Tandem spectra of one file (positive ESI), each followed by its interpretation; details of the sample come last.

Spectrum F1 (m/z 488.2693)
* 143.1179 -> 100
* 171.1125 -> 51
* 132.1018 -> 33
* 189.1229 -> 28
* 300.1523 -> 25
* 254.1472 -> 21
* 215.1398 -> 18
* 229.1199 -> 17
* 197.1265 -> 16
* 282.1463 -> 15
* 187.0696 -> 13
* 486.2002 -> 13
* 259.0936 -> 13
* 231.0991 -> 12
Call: Likely formula C21H37N5O8 ([M+H]+, ion C21H38N5O8+). A better scan would help confirm this. Confidence 0.78. Retention 2.9 min.
Peaks: 132.1018: C6H14NO2+; 143.1179: C7H15N2O+; 171.1125: C8H15N2O2+; 187.0696: C5H9N5O3+•; 189.1229: C8H17N2O3+; 197.1265: C8H15N5O+•; 215.1398: C10H19N2O3+; 229.1199: C13H15N3O+•; 231.0991: C9H15N2O5+; 259.0936: C10H15N2O6+; 300.1523: C8H22N5O7+

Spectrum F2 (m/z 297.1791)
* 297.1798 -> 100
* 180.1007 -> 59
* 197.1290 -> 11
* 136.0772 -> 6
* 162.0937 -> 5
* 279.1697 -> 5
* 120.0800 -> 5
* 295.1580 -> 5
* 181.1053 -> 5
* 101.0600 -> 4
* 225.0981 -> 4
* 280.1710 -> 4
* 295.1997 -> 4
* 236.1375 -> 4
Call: Tentative composition C15H25N2O4+. Confidence 0.57. Retention 2.9 min.
Peaks: 101.0600: C5H9O2+; 120.0800: C8H10N+; 180.1007: C10H14NO2+; 197.1290: C10H17N2O2+; 279.1697: C15H23N2O3+ loss of H2O; 297.1798: precursor

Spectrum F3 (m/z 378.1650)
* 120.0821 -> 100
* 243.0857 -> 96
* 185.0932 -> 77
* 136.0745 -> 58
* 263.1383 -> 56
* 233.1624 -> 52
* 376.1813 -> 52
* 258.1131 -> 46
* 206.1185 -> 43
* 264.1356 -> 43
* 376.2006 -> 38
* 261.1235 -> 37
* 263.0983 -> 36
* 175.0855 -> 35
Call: Tentative composition C18H24N3O6+. Confidence 0.57. Retention 2.9 min.
Peaks: 175.0855: C10H11N2O+; 185.0932: C8H13N2O3+; 206.1185: C12H16NO2+; 243.0857: C11H15O6+; 258.1131: C15H16NO3+; 261.1235: C14H17N2O3+; 263.1383: C14H19N2O3+

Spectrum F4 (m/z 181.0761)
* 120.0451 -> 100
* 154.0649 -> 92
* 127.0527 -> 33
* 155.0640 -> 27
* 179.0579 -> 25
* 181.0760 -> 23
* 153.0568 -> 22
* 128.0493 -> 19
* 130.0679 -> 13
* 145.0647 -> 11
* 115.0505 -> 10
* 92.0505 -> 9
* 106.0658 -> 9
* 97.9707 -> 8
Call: The ion is C12H9N2+. A better scan would help confirm this. Much of the strong signal is not assigned to this ion. Retention 3.0 min.

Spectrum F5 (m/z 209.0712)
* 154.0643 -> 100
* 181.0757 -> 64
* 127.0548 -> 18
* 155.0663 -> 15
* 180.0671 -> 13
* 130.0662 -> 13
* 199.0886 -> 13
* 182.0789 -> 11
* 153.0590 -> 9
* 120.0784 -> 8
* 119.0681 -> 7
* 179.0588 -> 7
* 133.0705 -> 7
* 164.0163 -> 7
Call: Likely formula C13H8N2O ([M+H]+, ion C13H9N2O+). A better scan would help confirm this. Confidence 0.80. Retention 3.0 min.
Peaks: 127.0548: C10H7+ loss of C3H2N2O; 154.0643: C11H8N+ loss of C2HNO; 180.0671: C12H8N2+•; 181.0757: C12H9N2+ loss of CO

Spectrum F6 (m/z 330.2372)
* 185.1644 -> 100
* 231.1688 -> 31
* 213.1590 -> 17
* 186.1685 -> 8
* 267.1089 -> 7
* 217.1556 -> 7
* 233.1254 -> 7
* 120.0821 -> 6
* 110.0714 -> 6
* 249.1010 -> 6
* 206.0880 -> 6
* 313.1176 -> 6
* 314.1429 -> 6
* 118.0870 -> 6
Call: Likely formula C16H31N3O4 ([M+H]+, ion C16H32N3O4+). Confidence 0.81. Retention 3.0 min.
Peaks: 110.0714: C5H8N3+; 118.0870: C5H12NO2+; 185.1644: C10H21N2O+; 213.1590: C11H21N2O2+; 217.1556: C10H21N2O3+
Chance of each structure for C16H31N3O4 [M+H]+: 20% Val-Leu-Val, CC(C)CC(NC(=O)C(N)C(C)C)C(=O)NC(C(=O)O)C(C)C; 17% Leu-Val-Val, CC(C)CC(N)C(=O)NC(C(=O)NC(C(=O)O)C(C)C)C(C)C; 8% Ile-Val-Val, CCC(C)C(N)C(=O)NC(C(=O)NC(C(=O)O)C(C)C)C(C)C; 8% Val-Ile-Val, CCC(C)C(NC(=O)C(N)C(C)C)C(=O)NC(C(=O)O)C(C)C; 4% Val-Val-Ile, CCC(C)C(NC(=O)C(NC(=O)C(N)C(C)C)C(C)C)C(=O)O; 43% other

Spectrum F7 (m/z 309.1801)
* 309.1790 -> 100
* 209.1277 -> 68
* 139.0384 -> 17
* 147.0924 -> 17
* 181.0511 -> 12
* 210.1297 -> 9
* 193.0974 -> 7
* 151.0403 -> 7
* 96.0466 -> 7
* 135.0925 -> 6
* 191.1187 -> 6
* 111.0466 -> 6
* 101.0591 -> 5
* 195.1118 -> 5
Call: Likely formula C16H24N2O4 ([M+H]+, ion C16H25N2O4+). Confidence 0.86. Retention 3.0 min.
Peaks: 101.0591: C5H9O2+; 135.0925: C8H11N2+; 139.0384: C7H7O3+; 147.0924: C9H11N2+; 191.1187: C11H15N2O+; 193.0974: C10H13N2O2+; 195.1118: C10H15N2O2+; 209.1277: C11H17N2O2+; 309.1790: precursor

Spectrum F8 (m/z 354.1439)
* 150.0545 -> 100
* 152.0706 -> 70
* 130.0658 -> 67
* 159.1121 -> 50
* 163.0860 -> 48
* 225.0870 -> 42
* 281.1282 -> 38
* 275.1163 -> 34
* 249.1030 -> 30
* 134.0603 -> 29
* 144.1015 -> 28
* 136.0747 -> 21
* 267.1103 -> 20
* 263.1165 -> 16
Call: Reads as metal adduct ion. Confidence 0.52. Retention 3.0 min.

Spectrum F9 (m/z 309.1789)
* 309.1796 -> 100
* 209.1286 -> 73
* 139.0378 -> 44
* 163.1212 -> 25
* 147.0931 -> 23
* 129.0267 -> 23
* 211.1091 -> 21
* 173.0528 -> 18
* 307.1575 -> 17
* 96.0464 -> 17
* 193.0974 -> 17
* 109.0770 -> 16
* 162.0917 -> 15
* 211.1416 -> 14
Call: Tentative composition C16H25N2O4+. A better scan would help confirm this. Retention 3.1 min.

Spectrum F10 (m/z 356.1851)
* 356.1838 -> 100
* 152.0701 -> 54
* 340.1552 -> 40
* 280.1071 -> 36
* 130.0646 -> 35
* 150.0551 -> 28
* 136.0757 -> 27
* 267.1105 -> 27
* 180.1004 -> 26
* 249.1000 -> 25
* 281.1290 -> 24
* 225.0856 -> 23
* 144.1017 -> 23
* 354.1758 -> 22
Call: Tentative composition C21H26NO4+. Retention 3.1 min.

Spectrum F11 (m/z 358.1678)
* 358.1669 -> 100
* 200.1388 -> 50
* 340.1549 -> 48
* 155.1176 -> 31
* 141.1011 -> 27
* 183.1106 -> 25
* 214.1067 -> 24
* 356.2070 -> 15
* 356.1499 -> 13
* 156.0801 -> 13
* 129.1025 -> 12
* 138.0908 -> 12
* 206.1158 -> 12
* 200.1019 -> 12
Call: By mass alone: 156.0801 C11H10N+. Retention 3.1 min.

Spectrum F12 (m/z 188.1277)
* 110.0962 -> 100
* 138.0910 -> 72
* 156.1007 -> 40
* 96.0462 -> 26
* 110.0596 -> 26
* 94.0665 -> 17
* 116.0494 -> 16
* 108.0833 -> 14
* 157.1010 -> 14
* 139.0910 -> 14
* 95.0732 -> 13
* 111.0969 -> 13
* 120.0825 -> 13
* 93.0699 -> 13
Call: Likely formula C9H17NO3 ([M+H]+, ion C9H18NO3+). A better scan would help confirm this. Confidence 0.90. Retention 3.2 min.
Peaks: 93.0699: C7H9+ loss of C2H9NO3; 110.0596: C6H8NO+ loss of C3H10O2; 110.0962: C7H12N+ loss of C2H6O3; 138.0910: C8H12NO+ loss of CH6O2

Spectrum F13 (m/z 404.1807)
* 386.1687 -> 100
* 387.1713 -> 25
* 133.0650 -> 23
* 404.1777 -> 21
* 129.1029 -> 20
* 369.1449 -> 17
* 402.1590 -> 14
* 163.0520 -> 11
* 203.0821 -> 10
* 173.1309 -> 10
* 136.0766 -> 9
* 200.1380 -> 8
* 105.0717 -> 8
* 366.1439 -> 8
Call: Precursor loses H2O + NH3 to 369.1449. By mass alone: 136.0766 C8H10NO+, 129.1029 C6H13N2O+. Retention 3.2 min.

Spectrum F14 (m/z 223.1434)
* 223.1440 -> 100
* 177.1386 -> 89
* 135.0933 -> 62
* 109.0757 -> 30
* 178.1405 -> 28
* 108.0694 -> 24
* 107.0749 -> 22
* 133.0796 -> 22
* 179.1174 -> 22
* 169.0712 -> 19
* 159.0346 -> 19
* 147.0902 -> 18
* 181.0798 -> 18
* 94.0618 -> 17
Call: Tentative composition C12H19N2O2+. A better scan would help confirm this. Much of the strong signal is not assigned to this ion. Retention 3.2 min.

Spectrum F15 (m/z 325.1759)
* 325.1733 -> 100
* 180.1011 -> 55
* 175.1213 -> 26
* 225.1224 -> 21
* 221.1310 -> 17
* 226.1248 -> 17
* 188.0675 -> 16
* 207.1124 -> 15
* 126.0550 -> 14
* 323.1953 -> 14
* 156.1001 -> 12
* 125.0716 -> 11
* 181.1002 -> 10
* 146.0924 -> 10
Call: Tentative formulas, best first: C16H25N2O5+ 0.11. By mass alone: 125.0716 C6H9N2O+. Retention 3.2 min.

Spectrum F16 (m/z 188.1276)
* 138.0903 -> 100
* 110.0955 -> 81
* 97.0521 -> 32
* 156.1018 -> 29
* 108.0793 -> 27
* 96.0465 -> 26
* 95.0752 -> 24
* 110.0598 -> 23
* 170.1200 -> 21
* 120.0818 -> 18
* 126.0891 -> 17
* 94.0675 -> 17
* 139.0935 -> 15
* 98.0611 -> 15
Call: The ion is C9H18NO3+. A better scan would help confirm this. Retention 3.2 min.

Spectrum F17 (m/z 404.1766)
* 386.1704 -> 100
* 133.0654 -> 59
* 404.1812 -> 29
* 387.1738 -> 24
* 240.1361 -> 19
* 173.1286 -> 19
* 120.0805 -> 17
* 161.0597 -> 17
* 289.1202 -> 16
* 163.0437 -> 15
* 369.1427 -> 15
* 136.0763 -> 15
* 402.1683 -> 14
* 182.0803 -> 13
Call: Precursor loses H2O + NH3 to 369.1427. By mass alone: 136.0763 C8H10NO+, 120.0805 C8H10N+. Retention 3.3 min.

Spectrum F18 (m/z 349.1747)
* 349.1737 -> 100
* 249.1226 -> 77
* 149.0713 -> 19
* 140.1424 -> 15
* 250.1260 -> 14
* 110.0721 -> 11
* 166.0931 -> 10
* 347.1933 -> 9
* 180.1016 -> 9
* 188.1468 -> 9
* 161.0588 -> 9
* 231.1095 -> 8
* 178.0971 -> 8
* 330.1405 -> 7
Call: Tentative composition C18H25N2O5+. Confidence 0.59. Retention 3.3 min.
Peaks: 140.1424: C9H18N+; 149.0713: C8H9N2O+; 161.0588: C10H9O2+; 180.1016: C10H14NO2+; 249.1226: C13H17N2O3+; 349.1737: precursor

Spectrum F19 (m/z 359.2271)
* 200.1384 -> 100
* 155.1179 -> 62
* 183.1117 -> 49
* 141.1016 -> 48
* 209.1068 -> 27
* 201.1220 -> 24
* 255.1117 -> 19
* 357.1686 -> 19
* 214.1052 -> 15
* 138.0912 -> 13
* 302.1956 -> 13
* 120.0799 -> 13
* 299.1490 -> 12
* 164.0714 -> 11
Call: Tentative composition C16H31N4O5+. Confidence 0.57. Retention 3.3 min.
Peaks: 120.0799: C8H10N+; 138.0912: C8H12NO+; 141.1016: C7H13N2O+; 155.1179: C8H15N2O+; 164.0714: C9H10NO2+; 183.1117: C9H15N2O2+; 200.1384: C9H18N3O2+; 214.1052: C8H14N4O3+•; 255.1117: C12H17NO5+•; 299.1490: C13H21N3O5+•; 302.1956: C15H28NO5+ loss of CH3N3
Chance of each structure for C16H30N4O5 [M+H]+: 8% Leu-Asn-Ile, CCC(C)C(NC(=O)C(CC(N)=O)NC(=O)C(N)CC(C)C)C(=O)O; 6% Asn-Leu-Leu, CC(C)CC(NC(=O)C(CC(C)C)NC(=O)C(N)CC(N)=O)C(=O)O; 5% Asn-Ile-Ile, CCC(C)C(NC(=O)C(NC(=O)C(N)CC(N)=O)C(C)CC)C(=O)O; 5% Leu-Asn-Leu, CC(C)CC(N)C(=O)NC(CC(N)=O)C(=O)NC(CC(C)C)C(=O)O; 4% Ile-Asn-Leu, CCC(C)C(N)C(=O)NC(CC(N)=O)C(=O)NC(CC(C)C)C(=O)O; 72% other

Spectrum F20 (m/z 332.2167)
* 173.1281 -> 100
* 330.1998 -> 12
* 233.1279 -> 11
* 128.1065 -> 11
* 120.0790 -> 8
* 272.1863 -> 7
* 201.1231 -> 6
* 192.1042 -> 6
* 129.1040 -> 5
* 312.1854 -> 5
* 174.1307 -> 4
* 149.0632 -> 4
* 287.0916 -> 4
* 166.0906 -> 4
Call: Likely formula C15H29N3O5 ([M+H]+, ion C15H30N3O5+). Confidence 0.79. Retention 3.4 min.
Peaks: 128.1065: C7H14NO+; 173.1281: C8H17N2O2+; 201.1231: C9H17N2O3+; 233.1279: C13H17N2O2+ loss of C2H13NO3; 272.1863: C14H26NO4+ loss of CH4N2O
Chance of each structure for C15H29N3O5 [M+H]+: 15% Ser-Leu-Leu, CC(C)CC(NC(=O)C(CC(C)C)NC(=O)C(N)CO)C(=O)O; 14% Ser-Ile-Ile, CCC(C)C(NC(=O)C(NC(=O)C(N)CO)C(C)CC)C(=O)O; 9% Thr-Val-Leu, CC(C)CC(NC(=O)C(NC(=O)C(N)C(C)O)C(C)C)C(=O)O; 8% Ser-Ile-Leu, CCC(C)C(NC(=O)C(N)CO)C(=O)NC(CC(C)C)C(=O)O; 5% Ser-Leu-Ile, CCC(C)C(NC(=O)C(CC(C)C)NC(=O)C(N)CO)C(=O)O; 49% other

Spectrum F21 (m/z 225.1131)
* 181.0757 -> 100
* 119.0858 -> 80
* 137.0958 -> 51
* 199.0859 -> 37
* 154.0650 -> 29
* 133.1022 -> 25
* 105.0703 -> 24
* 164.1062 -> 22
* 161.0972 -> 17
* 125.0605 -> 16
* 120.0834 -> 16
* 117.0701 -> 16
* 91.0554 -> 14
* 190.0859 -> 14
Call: Tentative formulas, best first: C13H13N4+ 0.60. Top candidate: [M+H]+ of C13H12N4. If C13H13N4+: fragments: 181.0757 C12H9N2+, 154.0650 C11H8N+, 119.0858 C9H11+, 117.0701 C9H9+, 105.0703 C8H9+. Retention 3.4 min.

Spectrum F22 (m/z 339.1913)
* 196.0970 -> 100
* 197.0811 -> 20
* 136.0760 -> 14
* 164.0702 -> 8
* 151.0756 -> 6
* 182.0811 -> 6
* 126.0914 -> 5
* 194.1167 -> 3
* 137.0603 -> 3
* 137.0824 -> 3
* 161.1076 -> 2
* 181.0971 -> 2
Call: Tentative formulas, best first: C17H27N2O5+ 0.13. By mass alone: 136.0760 C8H10NO+. Retention 3.6 min.

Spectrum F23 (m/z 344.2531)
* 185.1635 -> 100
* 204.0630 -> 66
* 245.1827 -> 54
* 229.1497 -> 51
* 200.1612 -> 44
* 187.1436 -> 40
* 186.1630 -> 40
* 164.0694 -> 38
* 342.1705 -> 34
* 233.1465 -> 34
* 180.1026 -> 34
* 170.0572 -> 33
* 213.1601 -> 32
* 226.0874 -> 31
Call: Tentative composition C17H34N3O4+. A better scan would help confirm this. Much of the strong signal is not assigned to this ion. Retention 3.6 min.

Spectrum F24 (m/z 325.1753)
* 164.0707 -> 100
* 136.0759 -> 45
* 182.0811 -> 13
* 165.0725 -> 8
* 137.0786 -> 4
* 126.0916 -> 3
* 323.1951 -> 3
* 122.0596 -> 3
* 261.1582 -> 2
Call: Tentative composition C16H25N2O5+. This spectrum alone may not be enough to confirm it. Confidence 0.64. Retention 3.6 min.
Peaks: 136.0759: C8H10NO+; 164.0707: C9H10NO2+; 182.0811: C9H12NO3+

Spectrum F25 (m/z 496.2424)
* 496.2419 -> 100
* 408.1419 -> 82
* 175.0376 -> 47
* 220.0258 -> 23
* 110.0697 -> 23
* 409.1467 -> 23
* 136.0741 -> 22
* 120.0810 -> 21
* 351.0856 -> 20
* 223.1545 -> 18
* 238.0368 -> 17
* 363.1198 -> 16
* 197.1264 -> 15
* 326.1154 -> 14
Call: Likely formula C27H33N3O6 ([M+H]+, ion C27H34N3O6+). A better scan would help confirm this. Confidence 0.72. Retention 3.7 min.
Peaks: 120.0810: C8H10N+; 175.0376: C8H5N3O2+•; 223.1545: C10H23O5+; 351.0856: C20H15O6+; 363.1198: C20H17N3O4+•; 408.1419: C23H22NO6+ loss of C4H12N2; 496.2419: precursor
Chance of each structure for C27H33N3O6 [M+H]+: 5% COc1ccc2cc1Oc1cc(cc(OC)c1O)C=CC(=O)NCCCCNCCCNC(=O)C=C2; 3% COc1cc2cc(OC)c1C=CC(=O)NCCCCNCCCNC(=O)C=Cc1ccc(O)c(c1)O2; 3% COc1cc2ccc1Oc1cc(cc(OC)c1O)C=CC(=O)NCCCCNCCCNC(=O)C=C2 (in silico); 89% other

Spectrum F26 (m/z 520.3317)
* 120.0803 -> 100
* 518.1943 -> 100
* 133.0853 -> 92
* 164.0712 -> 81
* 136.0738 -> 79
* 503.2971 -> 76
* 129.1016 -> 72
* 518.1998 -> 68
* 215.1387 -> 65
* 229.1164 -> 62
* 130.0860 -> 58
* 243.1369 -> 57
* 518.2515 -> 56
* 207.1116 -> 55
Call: Tentative composition C22H50NO12+. A better scan would help confirm this. Much of the strong signal is not assigned to this ion. Retention 3.7 min.

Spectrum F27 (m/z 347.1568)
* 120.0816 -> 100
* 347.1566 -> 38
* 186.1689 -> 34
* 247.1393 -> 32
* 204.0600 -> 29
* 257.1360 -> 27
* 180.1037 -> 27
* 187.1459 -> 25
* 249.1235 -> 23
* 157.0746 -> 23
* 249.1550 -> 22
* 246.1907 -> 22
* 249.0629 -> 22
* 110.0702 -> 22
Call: By mass alone: 120.0816 C8H10N+. Retention 3.7 min.

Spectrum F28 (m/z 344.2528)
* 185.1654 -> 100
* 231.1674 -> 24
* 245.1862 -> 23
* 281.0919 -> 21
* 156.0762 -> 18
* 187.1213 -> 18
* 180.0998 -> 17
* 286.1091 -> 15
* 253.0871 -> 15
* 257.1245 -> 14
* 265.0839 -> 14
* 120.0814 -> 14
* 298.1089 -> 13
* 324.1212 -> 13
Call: Tentative composition C17H34N3O4+. A better scan would help confirm this. Much of the strong signal is not assigned to this ion. Retention 3.7 min.

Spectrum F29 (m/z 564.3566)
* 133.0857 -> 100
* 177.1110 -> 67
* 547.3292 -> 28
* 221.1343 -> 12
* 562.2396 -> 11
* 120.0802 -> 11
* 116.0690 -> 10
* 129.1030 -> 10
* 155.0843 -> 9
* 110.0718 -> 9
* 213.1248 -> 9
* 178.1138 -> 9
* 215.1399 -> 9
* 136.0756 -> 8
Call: Likely dodecaethylene glycol, OCCOCCOCCOCCOCCOCCOCCOCCOCCOCCOCCOCCO (C24H50O13, [M+NH4]+). Confidence 0.76. Retention 3.8 min.
Peaks: 133.0857: C6H13O3+ (*CCOCCOCCO); 177.1110: C8H17O4+ (*CCOCCOCCOCCO); 547.3292: C24H51O13+ loss of NH3
Chance of each structure for C24H50O13 [M+NH4]+: 76% dodecaethylene glycol, OCCOCCOCCOCCOCCOCCOCCOCCOCCOCCOCCOCCO; 24% other

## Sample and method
Sample origin: Homo sapiens
Acquired on: maXis
Run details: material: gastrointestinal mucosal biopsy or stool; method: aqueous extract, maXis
Project: Human dataset
Keywords: Human, Gastrointestinal tract
